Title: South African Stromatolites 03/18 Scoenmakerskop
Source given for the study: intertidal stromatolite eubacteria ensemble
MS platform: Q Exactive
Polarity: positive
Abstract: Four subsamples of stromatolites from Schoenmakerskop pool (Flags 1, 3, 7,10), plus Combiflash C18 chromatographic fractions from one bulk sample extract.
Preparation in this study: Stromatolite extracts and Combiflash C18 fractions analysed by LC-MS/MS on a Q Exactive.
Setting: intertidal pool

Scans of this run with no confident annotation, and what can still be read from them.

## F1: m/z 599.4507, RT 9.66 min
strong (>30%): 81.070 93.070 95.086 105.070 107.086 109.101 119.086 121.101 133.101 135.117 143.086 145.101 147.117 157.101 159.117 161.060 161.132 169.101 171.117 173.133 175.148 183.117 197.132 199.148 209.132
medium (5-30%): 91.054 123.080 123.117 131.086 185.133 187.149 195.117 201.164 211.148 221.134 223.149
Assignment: By mass alone: 173.133 C13H17+, 171.117 C13H15+, 169.101 C13H13+, 161.132 C12H17+, 159.117 C12H15+, 157.101 C12H13+, 147.117 C11H15+, 145.101 C11H13+, 143.086 C11H11+, 135.117 C10H15+, 133.101 C10H13+, 131.086 C10H11+, 123.117 C9H15+, 123.080 C8H11O+, 119.086 C9H11+, 109.101 C8H13+, 107.086 C8H11+, 105.070 C8H9+, 95.086 C7H11+, 93.070 C7H9+, 91.054 C7H7+, 81.070 C6H9+. Formula candidates: C34H63O8+ (score 0.45, explains 100%). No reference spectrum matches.

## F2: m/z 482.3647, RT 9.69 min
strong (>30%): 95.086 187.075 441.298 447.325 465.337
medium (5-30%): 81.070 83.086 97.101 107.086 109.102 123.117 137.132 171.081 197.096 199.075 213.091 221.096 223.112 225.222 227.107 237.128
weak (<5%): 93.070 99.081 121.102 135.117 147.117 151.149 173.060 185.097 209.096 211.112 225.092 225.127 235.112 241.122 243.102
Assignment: Ion C31H48NO3+, likely [M+NH4]+ of C31H44O3; structure open. This scan alone may not settle the call.
Fragment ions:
465.337: C31H45O3+ loss of NH3
447.325: C31H43O2+ loss of H2O + NH3
243.102: C15H15O3+
241.122: C16H17O2+
237.128: C17H17O+
235.112: C17H15O+
227.107: C15H15O2+
225.222: C15H29O+
225.092: C15H13O2+
223.112: C16H15O+
221.096: C16H13O+
213.091: C14H13O2+
211.112: C15H15O+
209.096: C15H13O+
199.075: C13H11O2+
197.096: C14H13O+
187.075: C12H11O2+
185.097: C13H13O+
171.081: C12H11O+
147.117: C11H15+
137.132: C10H17+
135.117: C10H15+
123.117: C9H15+
109.102: C8H13+
107.086: C8H11+
99.081: C6H11O+
97.101: C7H13+
95.086: C7H11+
93.070: C7H9+
83.086: C6H11+
81.070: C6H9+

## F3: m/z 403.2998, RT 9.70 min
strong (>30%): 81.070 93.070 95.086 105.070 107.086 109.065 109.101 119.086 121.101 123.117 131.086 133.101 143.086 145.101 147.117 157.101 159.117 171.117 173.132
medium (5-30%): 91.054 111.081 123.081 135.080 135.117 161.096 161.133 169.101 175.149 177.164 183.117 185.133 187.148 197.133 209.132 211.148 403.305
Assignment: Ion formula probably C27H40NaO+. This ion alone may not settle the call.
Fragment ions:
211.148: C16H19+
209.132: C16H17+
197.133: C15H17+
187.148: C14H19+
185.133: C14H17+
183.117: C14H15+
177.164: C13H21+
175.149: C13H19+
173.132: C13H17+
171.117: C13H15+
169.101: C13H13+
161.133: C12H17+
161.096: C11H13O+
159.117: C12H15+
157.101: C12H13+
147.117: C11H15+
145.101: C11H13+
143.086: C11H11+
135.117: C10H15+
135.080: C9H11O+
133.101: C10H13+
131.086: C10H11+
123.117: C9H15+
123.081: C8H11O+
119.086: C9H11+
111.081: C7H11O+
109.101: C8H13+
109.065: C7H9O+
107.086: C8H11+
105.070: C8H9+
95.086: C7H11+
93.070: C7H9+
91.054: C7H7+
81.070: C6H9+

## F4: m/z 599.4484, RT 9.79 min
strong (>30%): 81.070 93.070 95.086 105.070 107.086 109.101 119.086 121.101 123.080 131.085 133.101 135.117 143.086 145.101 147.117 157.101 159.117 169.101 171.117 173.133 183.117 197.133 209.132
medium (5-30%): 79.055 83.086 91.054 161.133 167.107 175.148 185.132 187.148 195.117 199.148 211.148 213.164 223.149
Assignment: By mass alone: 173.133 C13H17+, 171.117 C13H15+, 169.101 C13H13+, 161.133 C12H17+, 159.117 C12H15+, 157.101 C12H13+, 147.117 C11H15+, 145.101 C11H13+, 143.086 C11H11+, 135.117 C10H15+, 133.101 C10H13+, 131.085 C10H11+, 119.086 C9H11+, 109.101 C8H13+, 107.086 C8H11+, 105.070 C8H9+, 95.086 C7H11+, 93.070 C7H9+, 91.054 C7H7+, 83.086 C6H11+, 81.070 C6H9+, 79.055 C6H7+. Formula candidates: C41H59O3+ (score 0.23, explains 100%). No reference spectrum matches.

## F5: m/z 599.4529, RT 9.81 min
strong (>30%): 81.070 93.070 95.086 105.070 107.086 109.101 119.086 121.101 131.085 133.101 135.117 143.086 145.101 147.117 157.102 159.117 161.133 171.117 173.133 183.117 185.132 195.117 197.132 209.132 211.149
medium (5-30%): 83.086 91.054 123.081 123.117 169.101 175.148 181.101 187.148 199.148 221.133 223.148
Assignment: [M+Na]+ of C32H64O8; a weak lead is CC(O)CCCCCCCCCCCCCCCCCCCCCC(O)CCOC1OC(CO)C(O)C(O)C1O or something close to it. This ion alone may not settle the call.
Fragment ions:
223.148: C17H19+
221.133: C17H17+
211.149: C16H19+
209.132: C16H17+
199.148: C15H19+
197.132: C15H17+
195.117: C15H15+
187.148: C14H19+
185.132: C14H17+
183.117: C14H15+
181.101: C14H13+
175.148: C13H19+
173.133: C13H17+
171.117: C13H15+
169.101: C13H13+
161.133: C12H17+
159.117: C12H15+
157.102: C12H13+
147.117: C11H15+
145.101: C11H13+
143.086: C11H11+
135.117: C10H15+
133.101: C10H13+
131.085: C10H11+
123.117: C9H15+
123.081: C8H11O+
119.086: C9H11+
109.101: C8H13+
107.086: C8H11+
105.070: C8H9+
95.086: C7H11+
93.070: C7H9+
91.054: C7H7+
83.086: C6H11+
81.070: C6H9+

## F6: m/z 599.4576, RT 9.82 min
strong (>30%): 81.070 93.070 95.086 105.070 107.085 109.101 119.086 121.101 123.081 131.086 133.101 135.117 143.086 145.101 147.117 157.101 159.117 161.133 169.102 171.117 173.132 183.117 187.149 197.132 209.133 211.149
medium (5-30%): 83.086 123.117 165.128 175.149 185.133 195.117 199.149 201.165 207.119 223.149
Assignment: By mass alone: 173.132 C13H17+, 171.117 C13H15+, 169.102 C13H13+, 165.128 C11H17O+, 161.133 C12H17+, 159.117 C12H15+, 157.101 C12H13+, 147.117 C11H15+, 145.101 C11H13+, 143.086 C11H11+, 135.117 C10H15+, 133.101 C10H13+, 131.086 C10H11+, 123.117 C9H15+, 123.081 C8H11O+, 119.086 C9H11+, 109.101 C8H13+, 107.085 C8H11+, 105.070 C8H9+, 95.086 C7H11+, 93.070 C7H9+, 83.086 C6H11+, 81.070 C6H9+. Formula candidates: C40H59N2O2+ (score 0.47, explains 100%). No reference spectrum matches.

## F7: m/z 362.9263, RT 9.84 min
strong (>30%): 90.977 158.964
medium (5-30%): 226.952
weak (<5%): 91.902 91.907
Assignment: Reads as inorganic or metal-containing ion.

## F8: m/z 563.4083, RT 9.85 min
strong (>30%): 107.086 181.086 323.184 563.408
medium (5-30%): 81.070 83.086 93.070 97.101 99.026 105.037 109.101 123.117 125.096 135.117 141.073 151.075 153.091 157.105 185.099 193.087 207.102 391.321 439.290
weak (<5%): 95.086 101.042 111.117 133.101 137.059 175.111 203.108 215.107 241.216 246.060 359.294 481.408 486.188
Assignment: By mass alone: 135.117 C10H15+, 125.096 C8H13O+, 123.117 C9H15+, 109.101 C8H13+, 107.086 C8H11+, 97.101 C7H13+, 95.086 C7H11+, 93.070 C7H9+, 83.086 C6H11+, 81.070 C6H9+. Formula: undetermined. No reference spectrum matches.

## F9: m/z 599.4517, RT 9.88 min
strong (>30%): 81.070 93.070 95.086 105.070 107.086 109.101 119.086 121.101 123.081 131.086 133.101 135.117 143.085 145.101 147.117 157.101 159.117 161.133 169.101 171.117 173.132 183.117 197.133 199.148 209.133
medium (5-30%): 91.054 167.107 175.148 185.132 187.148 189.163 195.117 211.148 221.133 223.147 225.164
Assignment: [M+Na]+ of C32H64O8; a weak lead is CC(O)CCCCCCCCCCCCCCCCCCCCCC(O)CCOC1OC(CO)C(O)C(O)C1O or something close to it. This ion alone may not settle the call.
Fragment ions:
225.164: C17H21+
223.147: C17H19+
221.133: C17H17+
211.148: C16H19+
209.133: C16H17+
199.148: C15H19+
197.133: C15H17+
195.117: C15H15+
189.163: C14H21+
187.148: C14H19+
185.132: C14H17+
183.117: C14H15+
175.148: C13H19+
173.132: C13H17+
171.117: C13H15+
169.101: C13H13+
167.107: C10H15O2+
161.133: C12H17+
159.117: C12H15+
157.101: C12H13+
147.117: C11H15+
145.101: C11H13+
143.085: C11H11+
135.117: C10H15+
133.101: C10H13+
131.086: C10H11+
123.081: C8H11O+
119.086: C9H11+
109.101: C8H13+
107.086: C8H11+
105.070: C8H9+
95.086: C7H11+
93.070: C7H9+
91.054: C7H7+
81.070: C6H9+

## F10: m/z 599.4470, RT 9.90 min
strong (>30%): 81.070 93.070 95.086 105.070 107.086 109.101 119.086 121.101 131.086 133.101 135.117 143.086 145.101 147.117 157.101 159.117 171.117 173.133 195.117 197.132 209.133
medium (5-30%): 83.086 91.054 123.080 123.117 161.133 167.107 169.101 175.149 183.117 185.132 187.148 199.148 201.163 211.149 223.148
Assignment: [M+Na]+ of C32H64O8; a weak lead is CC(O)CCCCCCCCCCCCCCCCCCCCCC(O)CCOC1OC(CO)C(O)C(O)C1O or something close to it. This ion alone may not settle the call.
Fragment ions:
223.148: C17H19+
211.149: C16H19+
209.133: C16H17+
201.163: C15H21+
199.148: C15H19+
197.132: C15H17+
195.117: C15H15+
187.148: C14H19+
185.132: C14H17+
183.117: C14H15+
175.149: C13H19+
173.133: C13H17+
171.117: C13H15+
169.101: C13H13+
167.107: C10H15O2+
161.133: C12H17+
159.117: C12H15+
157.101: C12H13+
147.117: C11H15+
145.101: C11H13+
143.086: C11H11+
135.117: C10H15+
133.101: C10H13+
131.086: C10H11+
123.117: C9H15+
123.080: C8H11O+
119.086: C9H11+
109.101: C8H13+
107.086: C8H11+
105.070: C8H9+
95.086: C7H11+
93.070: C7H9+
91.054: C7H7+
83.086: C6H11+
81.070: C6H9+

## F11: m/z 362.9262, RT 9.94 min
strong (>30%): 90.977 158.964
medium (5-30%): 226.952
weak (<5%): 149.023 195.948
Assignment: Likely salt cluster ion: C5H5O10Na6+.

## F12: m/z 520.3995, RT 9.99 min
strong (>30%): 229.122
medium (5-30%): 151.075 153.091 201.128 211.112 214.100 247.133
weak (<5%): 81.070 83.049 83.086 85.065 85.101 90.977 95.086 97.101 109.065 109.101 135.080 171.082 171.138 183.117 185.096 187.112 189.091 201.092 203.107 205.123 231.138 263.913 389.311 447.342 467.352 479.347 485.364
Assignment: Ion C31H54NO5+, likely [M+NH4]+ of C31H50O5; structure open.
Fragment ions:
467.352: C31H47O3+ loss of 2 H2O + NH3
247.133: C15H19O3+
229.122: C15H17O2+
211.112: C15H15O+
203.107: C13H15O2+
201.128: C14H17O+
185.096: C13H13O+
183.117: C14H15+
153.091: C9H13O2+
151.075: C9H11O2+
85.065: C5H9O+

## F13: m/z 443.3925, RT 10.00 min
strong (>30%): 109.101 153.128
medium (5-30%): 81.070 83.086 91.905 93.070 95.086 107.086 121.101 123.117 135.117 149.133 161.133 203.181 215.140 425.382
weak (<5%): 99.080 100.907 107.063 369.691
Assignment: Formula candidates: C27H55O2S+ (score 0.58, explains 84%). The first would be C27H54O2S as [M+H]+. Assuming C27H55O2S+: fragments: 425.382 C27H53OS+, 203.181 C15H23+, 161.133 C12H17+, 153.128 C10H17O+, 149.133 C11H17+, 135.117 C10H15+, 123.117 C9H15+, 109.101 C8H13+, 107.086 C8H11+, 99.080 C6H11O+, 95.086 C7H11+, 93.070 C7H9+, 83.086 C6H11+, 81.070 C6H9+. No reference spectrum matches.

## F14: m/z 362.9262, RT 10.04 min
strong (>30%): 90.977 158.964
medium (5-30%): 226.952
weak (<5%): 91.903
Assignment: Likely salt cluster ion: C5H5O10Na6+.

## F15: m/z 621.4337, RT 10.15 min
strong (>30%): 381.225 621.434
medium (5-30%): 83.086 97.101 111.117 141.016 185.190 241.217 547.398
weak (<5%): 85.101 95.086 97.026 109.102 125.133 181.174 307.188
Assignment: Ion C34H62NaO8+, likely [M+Na]+ of C34H62O8; structure open. This ion alone may not settle the call.
Fragment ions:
621.434: C34H62NaO8+ precursor
381.225: C19H34NaO6+
241.217: C15H29O2+
185.190: C12H25O+
141.016: C4H6NaO4+
111.117: C8H15+
97.101: C7H13+
83.086: C6H11+

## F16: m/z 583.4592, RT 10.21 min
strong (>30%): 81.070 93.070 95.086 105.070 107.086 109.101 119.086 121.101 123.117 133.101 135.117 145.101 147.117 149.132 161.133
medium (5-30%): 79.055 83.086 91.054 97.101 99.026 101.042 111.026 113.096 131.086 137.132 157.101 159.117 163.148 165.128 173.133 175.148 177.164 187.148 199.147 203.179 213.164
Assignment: Formula candidates: C34H63O7+ (score 0.59, explains 96%). The first would be C34H62O7 as [M+H]+. Assuming C34H63O7+: main product ions: 213.164 C16H21+, 203.179 C15H23+, 187.148 C14H19+, 177.164 C13H21+, 175.148 C13H19+, 173.133 C13H17+, 165.128 C11H17O+, 163.148 C12H19+, 161.133 C12H17+, 159.117 C12H15+, 157.101 C12H13+, 149.132 C11H17+, 147.117 C11H15+, 145.101 C11H13+, 137.132 C10H17+, 135.117 C10H15+, 133.101 C10H13+, 131.086 C10H11+, 123.117 C9H15+, 119.086 C9H11+, 113.096 C7H13O+, 109.101 C8H13+, 107.086 C8H11+, 105.070 C8H9+, 97.101 C7H13+, 95.086 C7H11+, 93.070 C7H9+, 91.054 C7H7+, 83.086 C6H11+, 81.070 C6H9+, 79.055 C6H7+. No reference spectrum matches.
